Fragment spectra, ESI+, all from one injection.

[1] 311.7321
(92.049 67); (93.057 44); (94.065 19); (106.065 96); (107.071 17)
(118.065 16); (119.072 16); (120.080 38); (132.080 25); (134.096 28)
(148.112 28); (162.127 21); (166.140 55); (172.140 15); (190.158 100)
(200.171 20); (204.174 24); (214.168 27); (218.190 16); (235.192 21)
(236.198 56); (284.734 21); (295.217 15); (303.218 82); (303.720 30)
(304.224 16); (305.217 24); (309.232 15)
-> By mass alone: 106.065 C7H8N+, 92.049 C6H6N+. Elutes at 372 s.

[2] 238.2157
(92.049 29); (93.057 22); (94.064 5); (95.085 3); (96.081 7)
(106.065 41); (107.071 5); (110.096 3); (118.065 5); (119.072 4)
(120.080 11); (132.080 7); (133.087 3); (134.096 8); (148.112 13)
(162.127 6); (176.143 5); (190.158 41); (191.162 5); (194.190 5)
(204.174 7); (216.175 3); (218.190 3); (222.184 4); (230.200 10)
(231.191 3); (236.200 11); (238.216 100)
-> Best ion formula, uncertain: C15H28NO+. This scan alone may not settle the call. Elutes at 372 s.

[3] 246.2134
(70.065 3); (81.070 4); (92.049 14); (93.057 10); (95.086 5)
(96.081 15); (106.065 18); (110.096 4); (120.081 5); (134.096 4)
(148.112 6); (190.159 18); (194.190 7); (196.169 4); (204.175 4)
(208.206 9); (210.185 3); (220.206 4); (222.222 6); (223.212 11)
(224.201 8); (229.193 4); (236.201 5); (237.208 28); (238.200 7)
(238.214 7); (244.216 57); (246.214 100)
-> Not annotated. Elutes at 366 s.

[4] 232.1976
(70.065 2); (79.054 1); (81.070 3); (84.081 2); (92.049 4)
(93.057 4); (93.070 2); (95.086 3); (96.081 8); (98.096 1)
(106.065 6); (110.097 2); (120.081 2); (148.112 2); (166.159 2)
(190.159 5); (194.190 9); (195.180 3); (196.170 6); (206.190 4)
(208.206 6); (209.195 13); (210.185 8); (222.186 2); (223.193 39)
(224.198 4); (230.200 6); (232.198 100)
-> No annotation. Elutes at 366 s.

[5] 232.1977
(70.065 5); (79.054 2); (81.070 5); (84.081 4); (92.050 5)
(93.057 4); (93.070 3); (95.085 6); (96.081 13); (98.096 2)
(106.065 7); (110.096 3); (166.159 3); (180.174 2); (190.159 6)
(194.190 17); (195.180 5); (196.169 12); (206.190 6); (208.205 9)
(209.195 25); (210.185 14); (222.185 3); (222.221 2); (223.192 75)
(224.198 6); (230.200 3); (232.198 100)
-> Unknown. Elutes at 370 s.

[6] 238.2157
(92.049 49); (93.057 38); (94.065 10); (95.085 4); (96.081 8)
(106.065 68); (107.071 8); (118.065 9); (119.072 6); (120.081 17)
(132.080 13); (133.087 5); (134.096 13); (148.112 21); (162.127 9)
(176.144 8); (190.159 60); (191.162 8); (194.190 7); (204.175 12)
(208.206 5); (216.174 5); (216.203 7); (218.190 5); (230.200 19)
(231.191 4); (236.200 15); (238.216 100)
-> Best ion formula, uncertain: C15H28NO+. This scan alone may not settle the call. Elutes at 373 s.

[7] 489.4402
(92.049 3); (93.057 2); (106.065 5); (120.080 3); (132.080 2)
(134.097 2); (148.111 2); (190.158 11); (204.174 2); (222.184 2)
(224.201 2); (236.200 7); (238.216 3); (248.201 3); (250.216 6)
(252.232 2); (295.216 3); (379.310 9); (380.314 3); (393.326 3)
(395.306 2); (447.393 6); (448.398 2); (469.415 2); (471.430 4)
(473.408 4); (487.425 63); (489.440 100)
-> Assigned ions: 447.393 C28H51N2O2+, 236.200 C15H26NO+. Likely formula C31H56N2O2 ([M+H]+, ion C31H57N2O2+). Elutes at 370 s.

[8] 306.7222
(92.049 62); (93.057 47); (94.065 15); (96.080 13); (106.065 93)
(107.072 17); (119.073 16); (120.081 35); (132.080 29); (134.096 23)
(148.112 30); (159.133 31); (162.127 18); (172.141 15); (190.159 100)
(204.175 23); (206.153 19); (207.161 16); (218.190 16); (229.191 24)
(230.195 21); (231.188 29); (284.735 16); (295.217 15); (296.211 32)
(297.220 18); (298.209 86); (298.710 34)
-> By mass alone: 106.065 C7H8N+, 96.080 C6H10N+, 92.049 C6H6N+. Elutes at 369 s.

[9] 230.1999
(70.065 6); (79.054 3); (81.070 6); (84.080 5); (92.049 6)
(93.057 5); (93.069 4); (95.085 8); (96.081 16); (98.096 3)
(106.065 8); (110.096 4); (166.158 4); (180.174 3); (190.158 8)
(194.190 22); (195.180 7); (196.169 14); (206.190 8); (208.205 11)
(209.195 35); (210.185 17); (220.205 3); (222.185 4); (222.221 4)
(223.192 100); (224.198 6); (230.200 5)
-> No annotation. Elutes at 370 s.

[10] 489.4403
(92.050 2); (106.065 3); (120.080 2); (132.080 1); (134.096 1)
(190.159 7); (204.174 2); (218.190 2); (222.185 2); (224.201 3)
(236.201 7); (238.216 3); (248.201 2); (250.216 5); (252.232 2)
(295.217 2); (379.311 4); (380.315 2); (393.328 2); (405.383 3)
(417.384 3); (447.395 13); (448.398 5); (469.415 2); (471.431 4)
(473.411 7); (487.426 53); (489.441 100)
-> Assigned ions: 473.411 C30H53N2O2+, 471.431 C31H55N2O+, 447.395 C28H51N2O2+, 405.383 C26H49N2O+, 250.216 C16H28NO+, 236.201 C15H26NO+. Likely formula C31H56N2O2 ([M+H]+, ion C31H57N2O2+). Elutes at 367 s.

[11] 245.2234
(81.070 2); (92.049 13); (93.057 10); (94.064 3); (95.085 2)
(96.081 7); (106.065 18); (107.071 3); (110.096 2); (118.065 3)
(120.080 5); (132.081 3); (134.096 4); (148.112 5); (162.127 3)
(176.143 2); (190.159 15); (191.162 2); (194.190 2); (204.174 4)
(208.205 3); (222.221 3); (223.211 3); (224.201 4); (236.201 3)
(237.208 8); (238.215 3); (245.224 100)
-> By mass alone: 95.085 C7H11+, 81.070 C6H9+. Elutes at 370 s.

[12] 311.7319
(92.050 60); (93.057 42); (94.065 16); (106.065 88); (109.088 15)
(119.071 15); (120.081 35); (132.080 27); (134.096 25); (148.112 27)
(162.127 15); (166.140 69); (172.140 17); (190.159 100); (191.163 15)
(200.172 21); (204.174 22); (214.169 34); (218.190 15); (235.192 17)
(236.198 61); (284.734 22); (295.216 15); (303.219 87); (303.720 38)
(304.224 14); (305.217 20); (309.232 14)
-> By mass alone: 106.065 C7H8N+, 92.050 C6H6N+. Elutes at 373 s.

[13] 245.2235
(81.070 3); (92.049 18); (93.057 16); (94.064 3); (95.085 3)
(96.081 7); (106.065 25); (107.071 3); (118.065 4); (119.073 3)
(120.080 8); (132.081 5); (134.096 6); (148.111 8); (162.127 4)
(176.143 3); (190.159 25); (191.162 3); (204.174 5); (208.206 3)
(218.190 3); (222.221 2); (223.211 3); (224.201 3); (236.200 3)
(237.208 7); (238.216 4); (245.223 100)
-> By mass alone: 95.085 C7H11+, 81.070 C6H9+. Elutes at 371 s.

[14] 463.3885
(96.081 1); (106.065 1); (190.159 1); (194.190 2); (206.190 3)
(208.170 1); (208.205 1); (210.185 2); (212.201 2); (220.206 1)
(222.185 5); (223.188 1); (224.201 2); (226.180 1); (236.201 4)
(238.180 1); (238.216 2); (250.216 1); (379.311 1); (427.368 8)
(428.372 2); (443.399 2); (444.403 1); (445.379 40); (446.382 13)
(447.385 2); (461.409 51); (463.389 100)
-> Main product ions: 445.379 C28H49N2O2+, 427.368 C28H47N2O+, 236.201 C15H26NO+, 222.185 C14H24NO+. Likely formula C28H50N2O3 ([M+H]+, ion C28H51N2O3+). Elutes at 371 s.

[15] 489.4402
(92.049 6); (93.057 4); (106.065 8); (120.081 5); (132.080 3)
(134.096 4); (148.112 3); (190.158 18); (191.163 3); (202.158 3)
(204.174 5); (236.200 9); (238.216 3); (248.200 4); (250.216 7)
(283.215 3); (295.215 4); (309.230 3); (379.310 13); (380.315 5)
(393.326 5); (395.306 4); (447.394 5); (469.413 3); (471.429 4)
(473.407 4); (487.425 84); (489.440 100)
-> Main product ions: 236.200 C15H26NO+, 106.065 C7H8N+. Likely formula C31H56N2O2 ([M+H]+, ion C31H57N2O2+). Elutes at 372 s.

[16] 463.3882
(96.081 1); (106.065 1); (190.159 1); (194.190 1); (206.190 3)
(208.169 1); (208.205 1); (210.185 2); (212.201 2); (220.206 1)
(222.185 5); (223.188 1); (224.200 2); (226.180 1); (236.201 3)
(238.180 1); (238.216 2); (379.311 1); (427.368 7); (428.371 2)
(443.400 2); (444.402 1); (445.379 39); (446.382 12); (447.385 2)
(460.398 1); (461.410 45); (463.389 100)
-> Assigned ions: 445.379 C28H49N2O2+, 427.368 C28H47N2O+. Likely formula C28H50N2O3 ([M+H]+, ion C28H51N2O3+). Elutes at 368 s.

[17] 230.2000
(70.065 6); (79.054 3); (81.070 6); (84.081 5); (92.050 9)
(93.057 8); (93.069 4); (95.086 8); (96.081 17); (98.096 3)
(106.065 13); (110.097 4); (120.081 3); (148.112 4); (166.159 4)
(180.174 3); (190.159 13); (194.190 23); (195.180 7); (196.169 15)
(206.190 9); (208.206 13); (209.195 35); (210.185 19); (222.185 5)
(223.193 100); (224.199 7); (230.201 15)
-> No confident match or formula. Elutes at 367 s.

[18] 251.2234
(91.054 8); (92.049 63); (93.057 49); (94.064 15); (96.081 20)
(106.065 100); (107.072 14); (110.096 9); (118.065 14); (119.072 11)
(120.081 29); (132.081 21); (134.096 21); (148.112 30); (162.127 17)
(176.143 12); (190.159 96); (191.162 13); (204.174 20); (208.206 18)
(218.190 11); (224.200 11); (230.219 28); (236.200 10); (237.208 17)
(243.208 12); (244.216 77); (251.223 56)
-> By mass alone: 148.112 C10H14N+, 134.096 C9H12N+, 110.096 C7H12N+, 106.065 C7H8N+, 96.081 C6H10N+, 92.049 C6H6N+. Elutes at 365 s.

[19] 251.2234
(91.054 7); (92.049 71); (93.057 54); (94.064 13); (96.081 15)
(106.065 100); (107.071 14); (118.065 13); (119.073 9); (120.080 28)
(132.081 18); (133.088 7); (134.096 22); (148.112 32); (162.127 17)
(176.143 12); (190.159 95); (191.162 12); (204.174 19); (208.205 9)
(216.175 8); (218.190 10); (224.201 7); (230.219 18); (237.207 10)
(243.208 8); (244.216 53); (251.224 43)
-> Tentative formulas, best first: C14H27N4+, score 0.08. By mass alone: 162.127 C11H16N+, 148.112 C10H14N+, 134.096 C9H12N+, 106.065 C7H8N+, 96.081 C6H10N+, 92.049 C6H6N+. Elutes at 367 s.

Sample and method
Source: Xestospongia (sponge)
Preparation in this study: Freeze-dried sponge tissue extracted in dichloromethane-methanol 1:1, resuspended in methanol; C18 reversed-phase UPLC, Bruker ImpactII Qq-TOF, positive ESI, data-dependent MS/MS.
Sample: material: frozen sponge tissue; extract: dichloromethane-methanol (1:1); method: C18 reversed phase, positive ESI, Bruker ImpactII Qq-TOF; setting: Solomon Islands
Title: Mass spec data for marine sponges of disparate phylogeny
Keywords: Marine sponge, Natural products
